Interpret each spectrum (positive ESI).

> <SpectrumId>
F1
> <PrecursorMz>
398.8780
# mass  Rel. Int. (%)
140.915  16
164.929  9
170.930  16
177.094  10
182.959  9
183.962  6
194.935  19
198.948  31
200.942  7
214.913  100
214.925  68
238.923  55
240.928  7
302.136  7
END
Likely inorganic or metal-containing ion. Elutes at 0.4 min.

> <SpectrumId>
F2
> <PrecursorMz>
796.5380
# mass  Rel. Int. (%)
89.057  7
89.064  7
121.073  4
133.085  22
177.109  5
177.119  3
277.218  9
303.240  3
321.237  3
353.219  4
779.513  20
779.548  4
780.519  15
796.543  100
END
[M+NH4]+ of C40H74O14; best candidate, uncertain: Triton X-100.13, CC(C)(C)CC(C)(C)c1ccc(OCCOCCOCCOCCOCCOCCOCCOCCOCCOCCOCCOCCOCCO)cc1. This scan alone may not settle the call. Elutes at 9.8 min.
Structure candidates for C40H74O14 [M+NH4]+, most likely first: Triton X-100.13, CC(C)(C)CC(C)(C)c1ccc(OCCOCCOCCOCCOCCOCCOCCOCCOCCOCCOCCOCCOCCO)cc1, p=0.58 | other, p=0.42

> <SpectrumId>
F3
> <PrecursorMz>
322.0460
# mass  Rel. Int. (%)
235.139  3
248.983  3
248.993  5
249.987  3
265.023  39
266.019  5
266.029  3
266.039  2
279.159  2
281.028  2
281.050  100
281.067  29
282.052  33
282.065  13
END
Likely siloxane background ion. Elutes at 14.7 min.

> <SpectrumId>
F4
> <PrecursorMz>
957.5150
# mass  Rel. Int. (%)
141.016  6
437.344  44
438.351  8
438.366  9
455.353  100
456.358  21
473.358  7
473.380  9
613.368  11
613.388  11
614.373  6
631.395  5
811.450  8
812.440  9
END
Fragments: 811.450 C42H67O15+, 613.368 C36H53O8+, 455.353 C30H47O3+. C48H77O19+; most likely C48H76O19 as [M+H]+. No structure assigned. Elutes at 5.2 min.

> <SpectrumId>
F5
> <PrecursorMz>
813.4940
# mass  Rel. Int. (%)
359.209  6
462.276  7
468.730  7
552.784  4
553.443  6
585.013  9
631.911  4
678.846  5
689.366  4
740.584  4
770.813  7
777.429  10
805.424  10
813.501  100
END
Tentative composition C38H78KO15+. This ion alone may not settle the call. Elutes at 9.7 min.

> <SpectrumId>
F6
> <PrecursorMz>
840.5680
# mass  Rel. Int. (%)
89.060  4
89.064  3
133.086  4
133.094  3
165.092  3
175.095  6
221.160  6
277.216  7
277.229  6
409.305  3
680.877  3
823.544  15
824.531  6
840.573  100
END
Tentative composition C42H82NO15+. This scan alone may not settle the call. Elutes at 9.8 min.

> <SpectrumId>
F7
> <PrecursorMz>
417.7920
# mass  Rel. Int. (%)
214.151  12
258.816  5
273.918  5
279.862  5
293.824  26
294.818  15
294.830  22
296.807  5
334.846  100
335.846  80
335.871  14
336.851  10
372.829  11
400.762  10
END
Likely inorganic or metal-containing ion. Elutes at 16.6 min.

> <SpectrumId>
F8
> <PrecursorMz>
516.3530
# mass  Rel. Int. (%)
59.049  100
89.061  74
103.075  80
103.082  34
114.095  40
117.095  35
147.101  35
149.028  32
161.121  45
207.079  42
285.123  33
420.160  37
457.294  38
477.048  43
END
Tentative composition C27H50NO8+. Elutes at 6.3 min.

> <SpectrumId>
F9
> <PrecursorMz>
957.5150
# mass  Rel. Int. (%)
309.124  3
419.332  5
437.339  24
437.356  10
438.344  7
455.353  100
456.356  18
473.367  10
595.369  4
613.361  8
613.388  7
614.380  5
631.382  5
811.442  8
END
C48H77O19+; most likely C48H76O19 as [M+H]+. No structure assigned. Elutes at 6.0 min.

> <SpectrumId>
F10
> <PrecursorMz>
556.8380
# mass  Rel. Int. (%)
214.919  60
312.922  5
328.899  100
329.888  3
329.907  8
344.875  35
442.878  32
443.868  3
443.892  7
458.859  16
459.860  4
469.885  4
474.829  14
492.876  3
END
Likely inorganic or metal-containing ion. Elutes at 0.4 min.

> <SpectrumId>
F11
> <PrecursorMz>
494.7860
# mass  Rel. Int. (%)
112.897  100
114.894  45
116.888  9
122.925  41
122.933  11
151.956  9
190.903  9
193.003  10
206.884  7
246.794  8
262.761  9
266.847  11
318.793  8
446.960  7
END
Likely inorganic or metal-containing ion. Elutes at 0.4 min.

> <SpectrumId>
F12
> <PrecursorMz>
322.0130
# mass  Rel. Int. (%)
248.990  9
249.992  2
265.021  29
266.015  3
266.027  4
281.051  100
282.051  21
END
Likely siloxane background ion. Elutes at 9.7 min.

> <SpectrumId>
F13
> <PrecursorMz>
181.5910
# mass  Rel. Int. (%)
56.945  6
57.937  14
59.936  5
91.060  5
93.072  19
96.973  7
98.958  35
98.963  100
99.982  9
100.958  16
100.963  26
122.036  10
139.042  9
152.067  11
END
Likely inorganic or metal-containing ion. This scan alone may not settle the call. Elutes at 11.2 min.

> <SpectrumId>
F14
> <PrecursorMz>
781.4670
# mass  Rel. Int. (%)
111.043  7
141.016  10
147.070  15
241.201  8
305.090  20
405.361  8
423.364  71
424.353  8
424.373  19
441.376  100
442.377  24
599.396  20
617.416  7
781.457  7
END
Tentative composition C42H69O13+. This scan alone may not settle the call. Elutes at 7.3 min.

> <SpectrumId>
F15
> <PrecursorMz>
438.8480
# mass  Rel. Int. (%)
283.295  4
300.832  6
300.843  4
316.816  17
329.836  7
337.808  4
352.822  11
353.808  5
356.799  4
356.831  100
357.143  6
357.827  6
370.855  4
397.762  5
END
Likely inorganic or metal-containing ion. Elutes at 16.6 min.

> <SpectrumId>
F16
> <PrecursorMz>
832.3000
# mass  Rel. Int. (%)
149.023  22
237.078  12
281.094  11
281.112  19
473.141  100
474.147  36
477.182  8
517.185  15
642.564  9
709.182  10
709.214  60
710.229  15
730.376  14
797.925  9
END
Tentative composition C40H50NO18+. This scan alone may not settle the call. Elutes at 7.2 min.

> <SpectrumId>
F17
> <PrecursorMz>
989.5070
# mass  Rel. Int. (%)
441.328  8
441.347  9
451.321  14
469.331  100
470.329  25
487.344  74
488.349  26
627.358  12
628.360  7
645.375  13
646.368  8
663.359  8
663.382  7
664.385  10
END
Main product ions: 663.382 C29H59O16+, 487.344 C30H47O5+, 469.331 C30H45O4+, 451.321 C30H43O3+. Tentative composition C52H77O18+. Elutes at 5.1 min.

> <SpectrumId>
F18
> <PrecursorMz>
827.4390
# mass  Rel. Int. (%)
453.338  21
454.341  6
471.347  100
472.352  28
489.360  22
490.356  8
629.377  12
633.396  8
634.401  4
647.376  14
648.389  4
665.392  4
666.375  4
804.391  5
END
Fragments: 647.376 C36H55O10+, 633.396 C36H57O9+, 629.377 C29H57O14+, 489.360 C30H49O5+, 471.347 C30H47O4+. Tentative composition C42H67O16+. Elutes at 4.6 min.

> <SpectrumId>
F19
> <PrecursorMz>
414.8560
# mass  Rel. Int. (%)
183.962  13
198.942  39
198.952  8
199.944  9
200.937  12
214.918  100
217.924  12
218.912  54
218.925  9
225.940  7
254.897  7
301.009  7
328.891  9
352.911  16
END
Likely inorganic or metal-containing ion. Elutes at 0.4 min.

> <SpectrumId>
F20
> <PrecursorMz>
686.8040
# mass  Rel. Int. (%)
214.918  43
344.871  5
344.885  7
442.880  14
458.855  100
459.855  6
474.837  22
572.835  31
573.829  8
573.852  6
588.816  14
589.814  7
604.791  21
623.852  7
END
Likely inorganic or metal-containing ion. Elutes at 0.4 min.

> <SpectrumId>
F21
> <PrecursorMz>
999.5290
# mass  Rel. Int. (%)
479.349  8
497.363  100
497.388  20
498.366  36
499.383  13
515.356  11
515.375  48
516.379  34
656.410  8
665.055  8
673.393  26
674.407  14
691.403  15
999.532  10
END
Tentative composition C52H80NaO17+. Elutes at 7.3 min.

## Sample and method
Source given for the study: cover crops
Preparation in this study: Root exudates analyzed by UPLC coupled to Xevo G2-XS Q-TOF mass spectrometer in fast DDA mode.
Sample: material: root exudate
Project: CoverCrop RootExudates LCMS/MS DDA
